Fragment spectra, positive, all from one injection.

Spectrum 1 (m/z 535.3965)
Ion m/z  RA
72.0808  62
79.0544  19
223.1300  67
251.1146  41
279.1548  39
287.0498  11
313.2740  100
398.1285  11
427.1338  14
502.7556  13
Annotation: Small ions: 79.0544 C6H7+, 72.0808 C4H10N+. No formula scored well. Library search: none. RT 6.3 min.

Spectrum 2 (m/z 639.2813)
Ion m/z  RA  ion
465.2279  7
480.2508  15
492.2166  11  C32H30NO4+ loss of C4H9N3O3
503.2439  8
509.2212  6  C35H29N2O2+ loss of CH10N2O5
521.2544  9
537.2434  9
565.2444  100  C33H33N4O5+ loss of C3H6O2
566.2457  5
639.2839  6  C36H39N4O7+ precursor
Annotation: Tentative composition C36H39N4O7+. Estimated probability 0.61. RT 5.2 min.

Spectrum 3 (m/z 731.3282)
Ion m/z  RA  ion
486.2156  5
575.2292  5
580.2646  21
607.2490  5  C34H39O10+ loss of C5H8N4
635.2507  58  C36H35N4O7+ loss of C3H12O3
667.2344  6
667.2751  69  C37H39N4O8+ loss of C2H8O2
668.2795  11
699.3019  55  C38H43N4O9+ loss of CH4O
731.3290  100  C39H47N4O10+ precursor
Annotation: C39H47N4O10+; most likely C39H46N4O10 as [M+H]+. No structure assigned. Estimated probability 0.80. RT 3.6 min.

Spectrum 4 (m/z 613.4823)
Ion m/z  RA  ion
67.0546  81  C5H7+
81.0696  44  C6H9+
95.0853  39  C7H11+
105.0698  45  C8H9+
107.0855  100  C8H11+
109.1007  43  C8H13+
119.0858  63  C9H11+
131.0854  64  C10H11+
133.1010  38  C10H13+
259.2083  44
Annotation: C39H65O5+; most likely C39H64O5 as [M+H]+. No structure assigned. Estimated probability 0.92. RT 5.7 min.

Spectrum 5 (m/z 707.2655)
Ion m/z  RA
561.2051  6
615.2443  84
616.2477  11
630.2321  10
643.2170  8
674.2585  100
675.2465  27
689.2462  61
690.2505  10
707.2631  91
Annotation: Tentative composition C37H40N4NaO9+. Another ion of the same compound would help confirm this. RT 4.3 min.

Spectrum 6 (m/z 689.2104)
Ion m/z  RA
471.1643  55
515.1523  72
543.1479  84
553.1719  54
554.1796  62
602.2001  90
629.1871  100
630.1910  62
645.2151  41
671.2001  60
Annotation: Mass differences fit H2O to 671.2001, C2H4O2 to 629.1871, C6H10O4 to 543.1479. No formula scored well. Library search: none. RT 3.0 min.

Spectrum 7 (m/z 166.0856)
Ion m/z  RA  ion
40.9691  12
72.9374  8
81.9664  6
84.9597  87
98.9731  12
103.0546  37  C8H7+ loss of CH5NO2
120.0800  100  C8H10N+ phenylalanine immonium
120.1145  4
124.0853  8
Annotation: Likely Phenylalanine, NC(Cc1ccccc1)C(=O)O (C9H11NO2, [M+H]+). A better scan would help confirm this. Estimated probability 0.73. RT 0.6 min.
Possible structures for C9H11NO2 [M+H]+ (probability): Phenylalanine, NC(Cc1ccccc1)C(=O)O 0.73; not listed 0.27

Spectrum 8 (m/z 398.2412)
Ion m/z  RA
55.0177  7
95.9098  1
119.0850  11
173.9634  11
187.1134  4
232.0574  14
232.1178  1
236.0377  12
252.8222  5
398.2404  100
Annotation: Ion formula C21H33N3NaO3+; adduct and structure open. Another ion of the same compound would help confirm this. RT 2.3 min.

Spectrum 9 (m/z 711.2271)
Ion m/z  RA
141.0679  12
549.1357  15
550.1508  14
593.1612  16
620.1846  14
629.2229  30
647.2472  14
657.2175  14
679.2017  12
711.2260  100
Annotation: Mass differences fit CH4O to 679.2017. No formula scored well. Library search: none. RT 3.7 min.

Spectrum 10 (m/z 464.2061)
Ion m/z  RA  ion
43.0173  57  C2H3O+
57.0321  31
71.0832  21
81.0694  100  C6H9+
97.0276  21  C5H5O2+
97.0646  23  C6H9O+
110.0612  22
121.1010  45  C9H13+
139.1102  62
162.0217  34  C5H8NO3S+
Annotation: Tentative composition C19H34N3O8S+. Estimated probability 0.65. RT 1.4 min.
Possible structures for C19H33N3O8S [M+H]+ (probability): GSHNA, CCCCCC1OC(O)CC1SCC(NC(=O)CCC(N)C(=O)O)C(=O)NCC(=O)O 0.48; not listed 0.52

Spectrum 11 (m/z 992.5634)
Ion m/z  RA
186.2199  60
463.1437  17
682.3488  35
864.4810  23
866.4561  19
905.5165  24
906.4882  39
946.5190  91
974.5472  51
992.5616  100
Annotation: Mass differences fit H2O to 974.5472, C2H6O to 946.5190. No formula scored well. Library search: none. RT 4.1 min.

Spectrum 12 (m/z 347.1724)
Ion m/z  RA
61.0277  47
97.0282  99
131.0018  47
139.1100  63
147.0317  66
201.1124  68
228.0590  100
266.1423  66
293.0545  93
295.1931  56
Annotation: Mass differences fit C6H10O4 to 201.1124. Small ions: 61.0277 C2H5O2+. No formula scored well. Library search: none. RT 2.4 min.

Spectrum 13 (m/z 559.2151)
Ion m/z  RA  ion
55.0545  16  C4H7+
83.0491  100  C5H7O+
121.1012  23  C9H13+
146.0701  16
147.0796  40  C10H11O+
185.0945  17
187.1109  16  C13H15O+
213.0896  15
277.1028  18  C13H18NaO5+
293.1130  18  C17H18NaO3+
Annotation: C27H36NaO11+; most likely C27H36O11 as [M+Na]+. No structure assigned. Likely class: Carboxylic acids and derivatives. A better scan would help confirm this. Estimated probability 0.93. RT 2.4 min.

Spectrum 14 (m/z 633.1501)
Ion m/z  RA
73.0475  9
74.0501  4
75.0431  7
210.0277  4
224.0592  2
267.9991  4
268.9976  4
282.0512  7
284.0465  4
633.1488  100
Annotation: Small ions: 75.0431 C3H7O2+. No formula scored well. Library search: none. RT 6.0 min.

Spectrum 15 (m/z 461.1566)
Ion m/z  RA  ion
55.0536  76  C4H7+
81.0686  21  C6H9+
83.0500  51  C5H7O+
105.0692  23  C8H9+
109.1000  17  C8H13+
131.0485  100  C9H7O+
132.0506  17
156.0911  21
163.0748  19  C10H11O2+
171.1142  15
Annotation: C25H26NaO7+; most likely C25H26O7 as [M+Na]+. No structure assigned. A better scan would help confirm this. Estimated probability 0.90. RT 3.2 min.

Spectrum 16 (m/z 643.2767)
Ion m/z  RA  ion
140.0702  6  C7H10NO2+
528.3601  1
589.5649  2
593.2357  11  C34H33N4O6+ loss of CH6O2
593.8414  1
602.8181  1
625.2148  2
625.2617  3  C35H37N4O7+ loss of H2O
639.7387  1
643.2755  100  C35H39N4O8+ precursor
Annotation: Tentative composition C35H39N4O8+. Likely class: Tetrapyrroles and derivatives. Estimated probability 0.61. RT 2.5 min.
Possible structures for C35H38N4O8 [M+H]+ (probability): Ep-PxB-6, C=CC1=C(C)C(=Cc2[nH]c(C3c4[nH]c(Cc5[nH]c(C=O)c(C)c5CCO)c(C)c4C(=O)C3C(=O)OC)c(CCC(=O)O)c2C)NC1=O 0.10; C=CC1=C(C)C(=CC2=NC(=C3c4[nH]c(Cc5[nH]c(C=O)c(C=O)c5CC)c(C)c4C(O)C3C(=O)OC)C(CCC(=O)O)C2C)NC1=O (in silico) 0.04; not listed 0.86

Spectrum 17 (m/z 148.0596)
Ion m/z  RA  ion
41.0377  5  C3H5+ loss of C2H5NO4
42.0327  15  C2H4N+ loss of C3H6O4
56.9643  6
70.9801  9
84.0445  100  C4H6NO+ loss of CH2O2 + H2O
102.0540  24  C4H8NO2+ loss of CH2O2
106.9648  10
116.9790  14
130.0484  25  C5H8NO3+ loss of H2O
148.0580  17
Annotation: Likely glutamic acid, NC(CCC(=O)O)C(=O)O (C5H9NO4, [M+H]+). Likely class: Carboxylic acids and derivatives. Estimated probability 0.89. RT 0.6 min.
Possible structures for C5H9NO4 [M+H]+ (probability): glutamic acid, NC(CCC(=O)O)C(=O)O 0.89; not listed 0.11

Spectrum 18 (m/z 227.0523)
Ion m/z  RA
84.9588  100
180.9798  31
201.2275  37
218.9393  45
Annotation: Tentative composition C8H12NaO6+. A better scan would help confirm this. Some main peaks are unassigned, so the spectrum may be mixed. RT 1.0 min.

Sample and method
Organism: Thapsia garganica
Preparation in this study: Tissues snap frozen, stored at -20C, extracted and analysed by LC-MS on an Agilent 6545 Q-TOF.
Title: Thapsia Chemical Defense
MassIVE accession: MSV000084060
